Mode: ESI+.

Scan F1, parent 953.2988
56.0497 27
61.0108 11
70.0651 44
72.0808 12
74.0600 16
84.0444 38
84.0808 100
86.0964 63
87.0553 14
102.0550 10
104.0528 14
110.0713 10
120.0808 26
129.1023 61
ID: Small ions: 110.0713 C5H8N3+, 102.0550 C4H8NO2+, 87.0553 C3H7N2O+, 86.0964 C5H12N+, 84.0808 C5H10N+, 84.0444 C4H6NO+, 74.0600 C3H8NO+, 72.0808 C4H10N+, 70.0651 C4H8N+, 56.0497 C3H6N+. Commonly read as 86.0964 (leucine or isoleucine immonium), 84.0808 (lysine or pipecolate immonium), 84.0444 (glutamate or glutamine fragment), though other structures fit. Elutes at 273 s.

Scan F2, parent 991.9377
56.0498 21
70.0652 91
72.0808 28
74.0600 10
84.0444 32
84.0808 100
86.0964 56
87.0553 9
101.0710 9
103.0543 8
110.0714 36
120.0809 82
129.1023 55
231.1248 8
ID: Small ions: 110.0714 C5H8N3+, 103.0543 C8H7+, 101.0710 C4H9N2O+, 87.0553 C3H7N2O+, 86.0964 C5H12N+, 84.0808 C5H10N+, 84.0444 C4H6NO+, 74.0600 C3H8NO+, 72.0808 C4H10N+, 70.0652 C4H8N+, 56.0498 C3H6N+. Commonly read as 110.0714 (histidine immonium), 86.0964 (leucine or isoleucine immonium), 84.0808 (lysine or pipecolate immonium), though other structures fit. Elutes at 273 s.

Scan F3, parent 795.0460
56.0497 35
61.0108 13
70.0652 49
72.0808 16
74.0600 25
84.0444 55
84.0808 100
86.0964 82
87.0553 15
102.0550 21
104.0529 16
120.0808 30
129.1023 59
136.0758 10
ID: Small ions: 136.0758 C8H10NO+, 102.0550 C4H8NO2+, 87.0553 C3H7N2O+, 86.0964 C5H12N+, 84.0808 C5H10N+, 84.0444 C4H6NO+, 74.0600 C3H8NO+, 72.0808 C4H10N+, 70.0652 C4H8N+, 56.0497 C3H6N+. Commonly read as 86.0964 (leucine or isoleucine immonium), 84.0808 (lysine or pipecolate immonium), 84.0444 (glutamate or glutamine fragment), though other structures fit. Elutes at 273 s.

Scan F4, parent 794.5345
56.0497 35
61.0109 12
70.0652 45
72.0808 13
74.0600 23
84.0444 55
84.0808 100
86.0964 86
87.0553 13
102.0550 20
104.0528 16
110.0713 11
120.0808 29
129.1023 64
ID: Small ions: 110.0713 C5H8N3+, 102.0550 C4H8NO2+, 87.0553 C3H7N2O+, 86.0964 C5H12N+, 84.0808 C5H10N+, 84.0444 C4H6NO+, 74.0600 C3H8NO+, 72.0808 C4H10N+, 70.0652 C4H8N+, 56.0497 C3H6N+. Commonly read as 86.0964 (leucine or isoleucine immonium), 84.0808 (lysine or pipecolate immonium), 84.0444 (glutamate or glutamine fragment), though other structures fit. Elutes at 273 s.

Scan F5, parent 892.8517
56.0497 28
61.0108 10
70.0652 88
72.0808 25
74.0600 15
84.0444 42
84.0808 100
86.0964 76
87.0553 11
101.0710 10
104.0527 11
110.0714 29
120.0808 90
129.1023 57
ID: Small ions: 110.0714 C5H8N3+, 101.0710 C4H9N2O+, 87.0553 C3H7N2O+, 86.0964 C5H12N+, 84.0808 C5H10N+, 84.0444 C4H6NO+, 74.0600 C3H8NO+, 72.0808 C4H10N+, 70.0652 C4H8N+, 56.0497 C3H6N+. Commonly read as 110.0714 (histidine immonium), 86.0964 (leucine or isoleucine immonium), 84.0808 (lysine or pipecolate immonium), though other structures fit. Elutes at 273 s.

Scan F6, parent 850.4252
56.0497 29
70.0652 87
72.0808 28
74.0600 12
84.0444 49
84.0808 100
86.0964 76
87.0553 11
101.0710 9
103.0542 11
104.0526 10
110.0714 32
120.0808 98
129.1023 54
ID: Small ions: 110.0714 C5H8N3+, 103.0542 C8H7+, 101.0710 C4H9N2O+, 87.0553 C3H7N2O+, 86.0964 C5H12N+, 84.0808 C5H10N+, 84.0444 C4H6NO+, 74.0600 C3H8NO+, 72.0808 C4H10N+, 70.0652 C4H8N+, 56.0497 C3H6N+. Commonly read as 110.0714 (histidine immonium), 86.0964 (leucine or isoleucine immonium), 84.0808 (lysine or pipecolate immonium), though other structures fit. Elutes at 275 s.

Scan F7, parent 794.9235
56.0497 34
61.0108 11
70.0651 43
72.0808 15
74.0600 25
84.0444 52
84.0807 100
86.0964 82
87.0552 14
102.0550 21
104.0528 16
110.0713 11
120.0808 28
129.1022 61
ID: Small ions: 110.0713 C5H8N3+, 102.0550 C4H8NO2+, 87.0552 C3H7N2O+, 86.0964 C5H12N+, 84.0807 C5H10N+, 84.0444 C4H6NO+, 74.0600 C3H8NO+, 72.0808 C4H10N+, 70.0651 C4H8N+, 56.0497 C3H6N+. Commonly read as 86.0964 (leucine or isoleucine immonium), 84.0807 (lysine or pipecolate immonium), 84.0444 (glutamate or glutamine fragment), though other structures fit. Elutes at 275 s.

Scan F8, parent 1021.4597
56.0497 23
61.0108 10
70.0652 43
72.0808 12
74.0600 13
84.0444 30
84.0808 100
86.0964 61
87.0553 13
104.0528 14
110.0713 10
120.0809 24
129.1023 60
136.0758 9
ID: Small ions: 136.0758 C8H10NO+, 110.0713 C5H8N3+, 87.0553 C3H7N2O+, 86.0964 C5H12N+, 84.0808 C5H10N+, 84.0444 C4H6NO+, 74.0600 C3H8NO+, 72.0808 C4H10N+, 70.0652 C4H8N+, 56.0497 C3H6N+. Commonly read as 86.0964 (leucine or isoleucine immonium), 84.0808 (lysine or pipecolate immonium), 84.0444 (glutamate or glutamine fragment), though other structures fit. Elutes at 275 s.

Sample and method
Organism: Mus musculus
Acquired on: Q Exactive
Run details: material: liver; extract: 70% methanol
Study: BAAT knockout mouse metabolome
MassIVE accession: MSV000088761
